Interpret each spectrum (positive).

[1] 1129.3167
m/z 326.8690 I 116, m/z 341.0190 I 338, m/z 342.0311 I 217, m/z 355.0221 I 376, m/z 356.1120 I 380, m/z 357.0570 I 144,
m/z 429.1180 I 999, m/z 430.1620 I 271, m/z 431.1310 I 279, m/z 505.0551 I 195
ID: Reads as siloxane background ion. A better scan would help confirm this. Estimated probability 0.93. Retention time: 18.7 min.

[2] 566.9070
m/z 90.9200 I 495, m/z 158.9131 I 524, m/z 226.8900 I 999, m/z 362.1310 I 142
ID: Reads as inorganic or metal-containing ion. Estimated probability 0.65. Retention time: 22.0 min.

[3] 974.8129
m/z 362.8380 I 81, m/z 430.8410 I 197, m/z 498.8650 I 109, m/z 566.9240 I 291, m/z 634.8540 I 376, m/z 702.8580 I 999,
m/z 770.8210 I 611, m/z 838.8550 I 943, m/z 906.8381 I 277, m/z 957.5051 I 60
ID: Likely salt cluster ion: C14H10O24F6Na13+. A better scan would help confirm this. Estimated probability 0.86. Retention time: 19.9 min.

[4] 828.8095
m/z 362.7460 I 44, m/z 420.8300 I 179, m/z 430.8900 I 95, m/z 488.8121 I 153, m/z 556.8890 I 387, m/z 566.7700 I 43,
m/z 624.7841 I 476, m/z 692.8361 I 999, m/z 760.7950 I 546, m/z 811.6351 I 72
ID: Likely salt cluster ion: C11H11O22ClNa13+. A better scan would help confirm this. Estimated probability 0.80. Retention time: 21.1 min.

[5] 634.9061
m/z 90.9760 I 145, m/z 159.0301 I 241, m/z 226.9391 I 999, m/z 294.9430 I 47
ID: Reads as inorganic or metal-containing ion. Estimated probability 0.65. Retention time: 21.2 min.

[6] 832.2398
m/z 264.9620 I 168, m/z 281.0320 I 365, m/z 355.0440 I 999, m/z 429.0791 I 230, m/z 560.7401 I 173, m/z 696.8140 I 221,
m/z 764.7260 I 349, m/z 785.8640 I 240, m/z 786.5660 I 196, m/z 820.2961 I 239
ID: Reads as siloxane background ion. A better scan would help confirm this. Estimated probability 0.93. Retention time: 22.4 min.

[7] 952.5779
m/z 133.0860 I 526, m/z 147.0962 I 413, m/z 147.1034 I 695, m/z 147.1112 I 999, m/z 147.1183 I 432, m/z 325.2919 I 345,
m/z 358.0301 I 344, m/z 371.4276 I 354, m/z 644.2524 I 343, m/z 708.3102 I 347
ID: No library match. No formula scored well. Small ions: 133.0860 C6H13O3+. Possible markers: 133.0860 (polyethylene glycol unit). Retention time: 20.2 min.

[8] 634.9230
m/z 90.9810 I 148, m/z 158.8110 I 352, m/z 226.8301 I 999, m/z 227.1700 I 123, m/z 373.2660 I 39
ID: Reads as inorganic or metal-containing ion. Estimated probability 0.65. Retention time: 21.5 min.

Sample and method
Source: Komagataella phaffii
Mass spectrometer: Orbitrap ID-X
Study design: Lipidomics of the yeast Komagataella phaffii by reverse-phase LC-MS/MS and MSn on an Orbitrap ID-X. The data set serves lipid annotation using MS3 fragmentation; no experimental groups are compared.
This injection: method: reverse phase, positive mode, MSn (MS3) on Orbitrap ID-X; material: yeast cells
Title: Komagataella phaffii lipids RP IDX
Tags: yeast, RP, lipids
